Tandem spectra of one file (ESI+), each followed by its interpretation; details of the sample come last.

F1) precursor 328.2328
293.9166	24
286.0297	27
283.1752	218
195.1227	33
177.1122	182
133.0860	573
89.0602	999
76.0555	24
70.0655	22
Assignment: Tentatively CCOCCOCCOCCOCCOCCOCCO (C14H30O7, [M+NH4]+). Likely class: Organooxygen compounds. RT = 3.0 min.
Annotated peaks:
  89.0602: C4H9O2+
  133.0860: C6H13O3+
  177.1122: C8H17O4+
  283.1752: C12H27O7+ loss of C2H7N
Structure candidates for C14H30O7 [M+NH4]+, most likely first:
  CCOCCOCCOCCOCCOCCOCCO 0.62
  not listed 0.38

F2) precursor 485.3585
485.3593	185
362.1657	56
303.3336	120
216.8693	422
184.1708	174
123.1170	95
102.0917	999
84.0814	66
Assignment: Tentatively CC1(C)CC(OC(=O)CCC(=O)OC2CC(C)(C)N(CCO)C(C)(C)C2)CC(C)(C)N1CCO or a related isomer (C26H48N2O6, [M+H]+). RT = 3.2 min.
Annotated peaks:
  84.0814: C5H10N+
  102.0917: C5H12NO+
  123.1170: C9H15+
  184.1708: C11H22NO+
  485.3593: C26H49N2O6+ precursor
Structure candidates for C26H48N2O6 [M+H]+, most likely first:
  CC1(C)CC(OC(=O)CCC(=O)OC2CC(C)(C)N(CCO)C(C)(C)C2)CC(C)(C)N1CCO 0.36
  CCON1C(C)(C)CC(OC(=O)CCC(=O)OC2CC(C)(C)N(OCC)C(C)(C)C2)CC1(C)C 0.05
  not listed 0.59

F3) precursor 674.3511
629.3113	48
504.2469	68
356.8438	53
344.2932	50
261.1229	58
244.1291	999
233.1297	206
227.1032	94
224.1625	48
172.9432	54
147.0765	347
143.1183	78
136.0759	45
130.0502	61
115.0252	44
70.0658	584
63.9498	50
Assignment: Tentatively CC(N)C(=O)NC(C(=O)N1CCCC1C(=O)NC(Cc1ccc(O)cc1)C(=O)N1CCCC1C(=O)NC(CCC(N)=O)C(=O)O)C(C)C or a related isomer (C32H47N7O9, [M+H]+). Likely class: Carboxylic acids and derivatives. RT = 3.6 min.
Annotated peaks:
  70.0658: C4H8N+
  130.0502: C5H8NO3+
  136.0759: C8H10NO+
  143.1183: C7H15N2O+
  147.0765: C5H11N2O3+
  224.1625: C9H18N7+
  227.1032: C10H15N2O4+
  233.1297: C13H17N2O2+
  244.1291: C10H18N3O4+
  504.2469: C24H34N5O7+
Structure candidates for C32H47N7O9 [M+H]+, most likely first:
  CC(N)C(=O)NC(C(=O)N1CCCC1C(=O)NC(Cc1ccc(O)cc1)C(=O)N1CCCC1C(=O)NC(CCC(N)=O)C(=O)O)C(C)C 0.55
  not listed 0.45

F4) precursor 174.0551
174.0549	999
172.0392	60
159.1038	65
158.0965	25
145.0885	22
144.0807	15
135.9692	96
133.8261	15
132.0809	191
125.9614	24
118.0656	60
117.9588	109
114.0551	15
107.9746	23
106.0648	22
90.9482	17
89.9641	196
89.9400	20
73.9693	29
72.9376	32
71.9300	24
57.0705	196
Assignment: Ion formula probably C10H8NO2+. Another ion of the same compound would help confirm this. RT = 4.0 min

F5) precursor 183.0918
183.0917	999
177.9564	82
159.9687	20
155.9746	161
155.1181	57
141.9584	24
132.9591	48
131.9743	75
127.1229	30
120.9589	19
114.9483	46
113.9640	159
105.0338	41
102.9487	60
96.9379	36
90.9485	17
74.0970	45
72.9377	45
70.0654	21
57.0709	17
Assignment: Ion formula probably C12H11N2+. Another ion of the same compound would help confirm this. RT = 4.4 min

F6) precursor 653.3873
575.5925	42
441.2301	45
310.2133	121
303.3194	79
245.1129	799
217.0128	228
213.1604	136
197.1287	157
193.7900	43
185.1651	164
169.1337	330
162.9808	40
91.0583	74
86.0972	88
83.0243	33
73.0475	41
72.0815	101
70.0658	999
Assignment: Tentatively CC(C)CC(NC(=O)C(N)C(C)C)C(=O)N1CCCC1C(=O)NC(C(=O)N1CCCC1C(=O)NC(CCC(=O)O)C(=O)O)C(C)C or a related isomer (C31H52N6O9, [M+H]+). RT = 4.4 min.
Annotated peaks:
  70.0658: C4H8N+
  72.0815: C4H10N+
  86.0972: C5H12N+
  169.1337: C9H17N2O+
  185.1651: C10H21N2O+
  197.1287: C10H17N2O2+
  213.1604: C11H21N2O2+
  245.1129: C8H15N5O4+•
  310.2133: C16H28N3O3+
Structure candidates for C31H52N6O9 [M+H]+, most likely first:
  CC(C)CC(NC(=O)C(N)C(C)C)C(=O)N1CCCC1C(=O)NC(C(=O)N1CCCC1C(=O)NC(CCC(=O)O)C(=O)O)C(C)C 0.53
  CC(C)CC(N)C(=O)NC(C(=O)N1CCCC1C(=O)NC(C(=O)N1CCCC1C(=O)NC(CCC(=O)O)C(=O)O)C(C)C)C(C)C (in silico) 0.03
  not listed 0.44

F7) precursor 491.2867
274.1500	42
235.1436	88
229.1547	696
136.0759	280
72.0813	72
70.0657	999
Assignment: Ion C25H39N4O6+, likely [M+H]+ of C25H38N4O6; structure open. RT = 4.5 min.
Annotated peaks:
  70.0657: C4H8N+
  72.0813: C4H10N+
  136.0759: C8H10NO+
  229.1547: C11H21N2O3+
Structure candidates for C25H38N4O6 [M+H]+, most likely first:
  tyrosyl-l-valyl-l-prolyl-l-leucine, CC(C)CC(NC(=O)C1CCCN1C(=O)C(NC(=O)C(N)Cc1ccc(O)cc1)C(C)C)C(=O)O 0.18
  CCC(C)C(NC(=O)C1CCCN1C(=O)C(NC(=O)C(N)Cc1ccc(O)cc1)C(C)C)C(=O)O (in silico) 0.03
  not listed 0.79

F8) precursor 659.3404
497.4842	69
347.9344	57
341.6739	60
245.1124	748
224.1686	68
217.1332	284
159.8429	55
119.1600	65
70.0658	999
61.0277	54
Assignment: Likely CC(NC(=O)C(N)C(C)C)C(=O)N1CCCC1C(=O)NC(Cc1ccccc1)C(=O)N1CCCC1C(=O)NC(CCC(=O)O)C(=O)O or a close isomer (C32H46N6O9, [M+H]+). Likely class: Carboxylic acids and derivatives. RT = 4.6 min.
Annotated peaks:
  61.0277: C2H5O2+
  70.0658: C4H8N+
  217.1332: C11H15N5+•
  245.1124: C8H15N5O4+•
Structure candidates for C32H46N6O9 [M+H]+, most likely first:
  CC(NC(=O)C(N)C(C)C)C(=O)N1CCCC1C(=O)NC(Cc1ccccc1)C(=O)N1CCCC1C(=O)NC(CCC(=O)O)C(=O)O 0.71
  not listed 0.29

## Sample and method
Instrument: Q Exactive HF
Study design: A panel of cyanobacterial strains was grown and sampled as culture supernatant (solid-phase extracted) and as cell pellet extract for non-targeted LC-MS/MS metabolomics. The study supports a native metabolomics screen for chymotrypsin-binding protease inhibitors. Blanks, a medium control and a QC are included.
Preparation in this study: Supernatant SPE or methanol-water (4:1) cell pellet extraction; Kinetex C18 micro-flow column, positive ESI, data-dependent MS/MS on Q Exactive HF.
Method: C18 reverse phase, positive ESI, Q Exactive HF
Run type: medium control
Project: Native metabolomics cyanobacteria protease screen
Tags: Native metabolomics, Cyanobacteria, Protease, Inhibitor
